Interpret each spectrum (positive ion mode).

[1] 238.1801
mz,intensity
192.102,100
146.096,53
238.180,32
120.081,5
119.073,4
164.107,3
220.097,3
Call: Tentative composition C14H24NO2+. Another ion of the same compound would help confirm this. Much of the strong signal is not assigned to this ion. It comes off at 126 s.

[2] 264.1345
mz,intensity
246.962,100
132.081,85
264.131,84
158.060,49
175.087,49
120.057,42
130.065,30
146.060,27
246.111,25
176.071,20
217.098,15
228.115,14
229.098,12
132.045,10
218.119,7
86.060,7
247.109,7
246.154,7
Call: Ion formula C13H18N3O3+; adduct and structure open. It comes off at 158 s.
Peak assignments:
  86.060: C4H8NO+
  120.057: C8H8O+•
  130.065: C9H8N+
  132.045: C8H6NO+
  132.081: C9H10N+
  146.060: C9H8NO+
  158.060: C10H8NO+
  175.087: C10H11N2O+ (C3H7NO2 lost)
  176.071: C10H10NO2+ (C3H8N2O lost)
  217.098: C12H13N2O2+ (CH5NO lost)
  247.109: C13H15N2O3+ (NH3 lost)

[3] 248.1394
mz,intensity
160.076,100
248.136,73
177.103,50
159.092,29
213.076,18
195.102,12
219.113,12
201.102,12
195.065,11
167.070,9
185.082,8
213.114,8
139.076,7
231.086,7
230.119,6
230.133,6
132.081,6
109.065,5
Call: Tentatively 3-amino-N-[2-(5-hydroxy-1H-indol-3-yl)ethyl]propanamide, NCCC(=O)NCCc1c[nH]c2ccc(O)cc12 or a related isomer (C13H17N3O2, [M+H]+). Likely class: Indoles and derivatives. It comes off at 167 s.
Peak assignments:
  109.065: C7H9O+
  132.081: C9H10N+
  139.076: C8H11O2+
  159.092: C10H11N2+ (C3H7NO2 lost)
  160.076: C10H10NO+ (C3H8N2O lost)
  177.103: C10H13N2O+ (C3H5NO lost)
  201.102: C12H13N2O+ (CH5NO lost)
  219.113: C12H15N2O2+ (CH3N lost)
Candidates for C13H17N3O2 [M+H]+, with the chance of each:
  3-amino-N-[2-(5-hydroxy-1H-indol-3-yl)ethyl]propanamide, NCCC(=O)NCCc1c[nH]c2ccc(O)cc12: 33%
  something else: 67%

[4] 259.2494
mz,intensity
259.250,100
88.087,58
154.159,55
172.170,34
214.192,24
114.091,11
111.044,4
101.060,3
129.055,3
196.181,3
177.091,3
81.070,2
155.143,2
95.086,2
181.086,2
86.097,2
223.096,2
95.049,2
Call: Losses from the precursor: C2H7N to 214.192. Fragments with one fitting formula: 172.170 C10H22NO+, 154.159 C10H20N+, 114.091 C6H12NO+, 88.087 C3H10N3+. Ranked ion formulas (unconfirmed): C13H31N4O+ 0.39. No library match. It comes off at 173 s.

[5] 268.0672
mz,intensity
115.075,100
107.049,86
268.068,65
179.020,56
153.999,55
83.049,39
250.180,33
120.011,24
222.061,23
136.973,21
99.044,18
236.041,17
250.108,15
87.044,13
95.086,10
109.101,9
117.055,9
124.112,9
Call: Tentative composition C9H18NO4S2+. It comes off at 211 s.
Peak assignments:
  83.049: C5H7O+
  87.044: C4H7O2+
  95.086: C7H11+
  99.044: C5H7O2+
  107.049: C7H7O+
  109.101: C8H13+
  115.075: C6H11O2+
  117.055: C5H9O3+
  120.011: C3H6NO2S+
  124.112: C8H14N+
  136.973: C3H5O2S2+
  153.999: C3H8NO2S2+
  179.020: C6H11O2S2+ (C3H7NO2 lost)
  222.061: C8H16NO2S2+ (CH2O2 lost)
  236.041: C8H14NO3S2+ (CH4O lost)
  268.068: C9H18NO4S2+ (precursor)

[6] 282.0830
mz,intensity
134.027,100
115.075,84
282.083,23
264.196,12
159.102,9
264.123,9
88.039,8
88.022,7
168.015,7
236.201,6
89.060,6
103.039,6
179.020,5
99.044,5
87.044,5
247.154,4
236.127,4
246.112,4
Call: Tentative composition C10H12N5O5+. This spectrum alone may not be enough to confirm it. It comes off at 224 s.

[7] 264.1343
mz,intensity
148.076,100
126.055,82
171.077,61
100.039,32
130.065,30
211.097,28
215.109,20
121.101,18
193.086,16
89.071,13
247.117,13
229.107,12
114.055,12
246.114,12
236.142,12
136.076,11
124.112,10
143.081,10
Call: Fragments with one fitting formula: 171.077 C7H11N2O3+, 143.081 C6H11N2O2+, 136.076 C8H10NO+, 130.065 C9H8N+, 126.055 C6H8NO2+, 124.112 C8H14N+, 121.101 C9H13+, 114.055 C5H8NO2+, 100.039 C4H6NO2+, 89.071 C3H9N2O+. Ranked ion formulas (unconfirmed): C13H18N3O3+ 0.48. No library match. It comes off at 244 s.

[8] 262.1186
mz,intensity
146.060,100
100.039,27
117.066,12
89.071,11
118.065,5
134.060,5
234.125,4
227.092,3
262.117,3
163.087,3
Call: Likely formula C13H15N3O3 ([M+H]+, ion C13H16N3O3+). It comes off at 247 s.
Peak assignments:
  89.071: C3H9N2O+
  100.039: C4H6NO2+
  117.066: C4H9N2O2+
  118.065: C8H8N+
  134.060: C8H8NO+
  146.060: C9H8NO+
  262.117: C13H16N3O3+ (precursor)

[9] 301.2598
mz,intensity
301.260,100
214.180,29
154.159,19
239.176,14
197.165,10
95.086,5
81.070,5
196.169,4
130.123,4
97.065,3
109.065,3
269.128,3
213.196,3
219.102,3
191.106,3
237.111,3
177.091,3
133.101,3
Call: Fragments with one fitting formula: 154.159 C10H20N+, 130.123 C7H16NO+, 97.065 C6H9O+, 95.086 C7H11+, 81.070 C6H9+. Ranked ion formulas (unconfirmed): C15H33N4O2+ 0.17. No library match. It comes off at 271 s.

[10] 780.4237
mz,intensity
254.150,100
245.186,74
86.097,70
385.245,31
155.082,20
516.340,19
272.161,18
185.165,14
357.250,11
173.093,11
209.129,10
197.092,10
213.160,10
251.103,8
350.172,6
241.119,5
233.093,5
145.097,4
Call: Fragments with one fitting formula: 173.093 C7H13N2O3+, 155.082 C7H11N2O2+, 86.097 C5H12N+. No formula scored well. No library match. It comes off at 306 s.

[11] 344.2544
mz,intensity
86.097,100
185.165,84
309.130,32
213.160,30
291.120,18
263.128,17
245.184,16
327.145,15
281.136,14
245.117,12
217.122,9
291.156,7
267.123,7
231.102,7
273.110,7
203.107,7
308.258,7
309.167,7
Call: Tentative composition C17H34N3O4+. It comes off at 312 s.
Peak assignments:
  86.097: C5H12N+
  185.165: C10H21N2O+
  213.160: C11H21N2O2+
Candidates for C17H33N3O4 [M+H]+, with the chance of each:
  Val-Ile-Ile, CCC(C)C(NC(=O)C(NC(=O)C(N)C(C)C)C(C)CC)C(=O)O: 19%
  Val-Ile-Leu, CCC(C)C(NC(=O)C(N)C(C)C)C(=O)NC(CC(C)C)C(=O)O: 5%
  Ile-Val-Leu, CCC(C)C(N)C(=O)NC(C(=O)NC(CC(C)C)C(=O)O)C(C)C: 5%
  Ile-Val-Ile, CCC(C)C(N)C(=O)NC(C(=O)NC(C(=O)O)C(C)CC)C(C)C: 4%
  Leu-Val-Ile, CCC(C)C(NC(=O)C(NC(=O)C(N)CC(C)C)C(C)C)C(=O)O: 4%
  something else: 63%

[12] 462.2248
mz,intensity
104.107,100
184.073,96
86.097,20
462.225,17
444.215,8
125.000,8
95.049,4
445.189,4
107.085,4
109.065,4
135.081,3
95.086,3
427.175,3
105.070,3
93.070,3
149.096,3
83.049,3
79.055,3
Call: Ranked ion formulas (unconfirmed): C21H37NO8P+ 0.84; C26H33NNaO5+ 0.08. If right, neutral C21H36NO8P, [M+H]+. Assuming C21H37NO8P+: peaks explained: 444.215 C21H35NO7P+, 184.073 C5H15NO4P+, 125.000 C2H6O4P+, 104.107 C5H14NO+, 86.097 C5H12N+. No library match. It comes off at 356 s.

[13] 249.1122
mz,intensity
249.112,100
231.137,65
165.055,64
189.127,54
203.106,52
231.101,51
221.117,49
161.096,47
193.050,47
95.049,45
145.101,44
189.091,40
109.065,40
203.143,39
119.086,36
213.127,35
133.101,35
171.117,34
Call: Ion formula C14H17O4+; adduct and structure open. It comes off at 362 s.
Peak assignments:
  95.049: C6H7O+
  109.065: C7H9O+
  119.086: C9H11+
  133.101: C10H13+
  145.101: C11H13+
  161.096: C11H13O+ (C3H4O3 lost)
  165.055: C9H9O3+ (C5H8O lost)
  171.117: C13H15+ (CH2O4 lost)
  189.091: C12H13O2+ (C2H4O2 lost)
  193.050: C10H9O4+ (C4H8 lost)
  203.106: C13H15O2+ (CH2O2 lost)
  221.117: C13H17O3+ (CO lost)
  249.112: C14H17O4+ (precursor)

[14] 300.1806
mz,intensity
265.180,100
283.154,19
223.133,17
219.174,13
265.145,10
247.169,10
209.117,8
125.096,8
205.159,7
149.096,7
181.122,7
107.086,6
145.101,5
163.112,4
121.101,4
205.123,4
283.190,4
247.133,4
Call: Tentative composition C15H26NO5+. Much of the strong signal is not assigned to this ion. It comes off at 406 s.

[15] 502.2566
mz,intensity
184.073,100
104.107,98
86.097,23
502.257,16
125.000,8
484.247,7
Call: Likely formula C24H40NO8P ([M+H]+, ion C24H41NO8P+). Likely class: Glycerophospholipids. It comes off at 430 s.
Peak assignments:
  86.097: C5H12N+
  104.107: C5H14NO+
  125.000: C2H6O4P+
  184.073: C5H15NO4P+
  484.247: C24H39NO7P+ (H2O lost)
  502.257: C24H41NO8P+ (precursor)

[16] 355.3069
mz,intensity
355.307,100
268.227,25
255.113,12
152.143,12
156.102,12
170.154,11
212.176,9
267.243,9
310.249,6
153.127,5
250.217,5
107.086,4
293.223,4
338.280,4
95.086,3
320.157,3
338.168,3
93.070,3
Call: Losses from the precursor: NH3 to 338.280, C2H7N to 310.249. Fragments with one fitting formula: 170.154 C10H20NO+, 156.102 C8H14NO2+, 153.127 C10H17O+, 152.143 C10H18N+, 107.086 C8H11+, 95.086 C7H11+, 93.070 C7H9+. No formula scored well. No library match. It comes off at 435 s.

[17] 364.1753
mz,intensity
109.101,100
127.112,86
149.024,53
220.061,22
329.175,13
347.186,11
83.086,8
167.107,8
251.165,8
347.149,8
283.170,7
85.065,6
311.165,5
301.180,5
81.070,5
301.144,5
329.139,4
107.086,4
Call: Tentative composition C19H26NO6+. It comes off at 450 s.
Peak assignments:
  81.070: C6H9+
  83.086: C6H11+
  85.065: C5H9O+
  107.086: C8H11+
  109.101: C8H13+
  127.112: C8H15O+
  149.024: C8H5O3+
  167.107: C10H15O2+
  220.061: C11H10NO4+
  251.165: C15H23O3+
  301.144: C18H21O4+ (CH5NO2 lost)
  329.139: C19H21O5+ (H2O + NH3 lost)
  347.149: C19H23O6+ (NH3 lost)

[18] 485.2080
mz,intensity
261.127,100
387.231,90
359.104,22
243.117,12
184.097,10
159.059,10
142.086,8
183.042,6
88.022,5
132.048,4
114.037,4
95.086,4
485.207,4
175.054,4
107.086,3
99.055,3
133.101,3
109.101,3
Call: Likely formula C19H37N2O8PS ([M+H]+, ion C19H38N2O8PS+). Likely class: Carboxylic acids and derivatives. It comes off at 460 s.
Peak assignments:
  88.022: C3H6NS+
  114.037: C5H8NS+
  132.048: C5H10NOS+
  142.086: C7H12NO2+
  159.059: C6H11N2OS+
  183.042: C5H12O5P+
  184.097: C9H14NO3+
  359.104: C11H24N2O7PS+
  387.231: C19H35N2O4S+ (H3PO4 lost)
  485.207: C19H38N2O8PS+ (precursor)
Candidates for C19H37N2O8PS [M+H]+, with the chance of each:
  octanoyl-4'-phosphopantetheine, CCCCCCCC(=O)SCCNC(=O)CCNC(=O)C(O)C(C)(C)COP(=O)(O)O: 38%
  CCCCCC(=O)CCSCCNC(=O)CCNC(=O)C(O)C(C)(C)COP(=O)(O)O: 13%
  something else: 49%

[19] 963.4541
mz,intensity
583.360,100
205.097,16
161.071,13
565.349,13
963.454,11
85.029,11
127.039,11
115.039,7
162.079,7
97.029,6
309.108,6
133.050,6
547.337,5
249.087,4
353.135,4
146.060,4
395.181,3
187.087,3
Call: Fragments with one fitting formula: 133.050 C5H9O4+, 127.039 C6H7O3+, 115.039 C5H7O3+, 97.029 C5H5O2+, 85.029 C4H5O2+. No formula scored well. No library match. It comes off at 468 s.

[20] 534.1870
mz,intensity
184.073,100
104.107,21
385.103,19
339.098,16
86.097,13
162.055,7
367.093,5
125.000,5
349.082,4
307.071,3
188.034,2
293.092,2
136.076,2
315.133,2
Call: Fragments with one fitting formula: 104.107 C5H14NO+, 86.097 C5H12N+. No formula scored well. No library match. It comes off at 473 s.

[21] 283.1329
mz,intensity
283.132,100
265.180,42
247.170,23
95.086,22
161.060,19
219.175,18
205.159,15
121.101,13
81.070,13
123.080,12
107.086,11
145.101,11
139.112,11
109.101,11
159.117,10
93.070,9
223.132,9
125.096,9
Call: Tentative composition C18H19O3+. It comes off at 474 s.
Peak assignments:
  81.070: C6H9+
  93.070: C7H9+
  95.086: C7H11+
  107.086: C8H11+
  109.101: C8H13+
  121.101: C9H13+
  123.080: C8H11O+
  125.096: C8H13O+
  145.101: C11H13+
  159.117: C12H15+
  161.060: C10H9O2+
  283.132: C18H19O3+ (precursor)

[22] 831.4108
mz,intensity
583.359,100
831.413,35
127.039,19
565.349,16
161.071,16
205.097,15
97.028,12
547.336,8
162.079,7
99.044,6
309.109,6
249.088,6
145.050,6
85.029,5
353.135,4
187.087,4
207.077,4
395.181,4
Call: Fragments with one fitting formula: 145.050 C6H9O4+, 127.039 C6H7O3+, 99.044 C5H7O2+, 97.028 C5H5O2+. No formula scored well. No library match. It comes off at 475 s.

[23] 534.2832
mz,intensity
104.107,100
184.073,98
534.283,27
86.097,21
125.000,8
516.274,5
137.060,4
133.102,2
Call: Ranked ion formulas (unconfirmed): C25H45NO9P+ 0.85. If right, neutral C25H44NO9P, [M+H]+. Assuming C25H45NO9P+: fragments: 184.073 C5H15NO4P+, 137.060 C8H9O2+, 125.000 C2H6O4P+, 104.107 C5H14NO+, 86.097 C5H12N+. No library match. It comes off at 487 s.

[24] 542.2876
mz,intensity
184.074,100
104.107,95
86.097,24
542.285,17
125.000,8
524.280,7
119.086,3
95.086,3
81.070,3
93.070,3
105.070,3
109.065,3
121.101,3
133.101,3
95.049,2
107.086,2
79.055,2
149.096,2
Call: Ranked ion formulas (unconfirmed): C27H45NO8P+ 0.84. Assuming C27H45NO8P+: fragments: 184.074 C5H15NO4P+, 125.000 C2H6O4P+, 104.107 C5H14NO+, 86.097 C5H12N+. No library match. It comes off at 497 s.

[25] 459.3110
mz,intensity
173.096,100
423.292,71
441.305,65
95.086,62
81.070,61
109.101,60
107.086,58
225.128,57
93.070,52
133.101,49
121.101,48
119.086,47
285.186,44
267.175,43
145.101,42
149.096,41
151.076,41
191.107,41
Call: Tentative composition C28H43O5+. It comes off at 507 s.
Peak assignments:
  81.070: C6H9+
  93.070: C7H9+
  95.086: C7H11+
  107.086: C8H11+
  109.101: C8H13+
  119.086: C9H11+
  121.101: C9H13+
  133.101: C10H13+
  145.101: C11H13+
  149.096: C10H13O+
  151.076: C9H11O2+
  173.096: C12H13O+
  191.107: C12H15O2+
  225.128: C16H17O+
  267.175: C19H23O+
  285.186: C19H25O2+
Candidates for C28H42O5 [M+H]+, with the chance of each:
  Sominone, CC1=C(CO)C(=O)OC(C(C)C2CCC3C4CC=C5CC(O)CC(O)C5(C)C4CCC23C)C1: 14%
  something else: 86%

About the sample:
Source given for the study: environmental samples
Instrument: Q Exactive
Study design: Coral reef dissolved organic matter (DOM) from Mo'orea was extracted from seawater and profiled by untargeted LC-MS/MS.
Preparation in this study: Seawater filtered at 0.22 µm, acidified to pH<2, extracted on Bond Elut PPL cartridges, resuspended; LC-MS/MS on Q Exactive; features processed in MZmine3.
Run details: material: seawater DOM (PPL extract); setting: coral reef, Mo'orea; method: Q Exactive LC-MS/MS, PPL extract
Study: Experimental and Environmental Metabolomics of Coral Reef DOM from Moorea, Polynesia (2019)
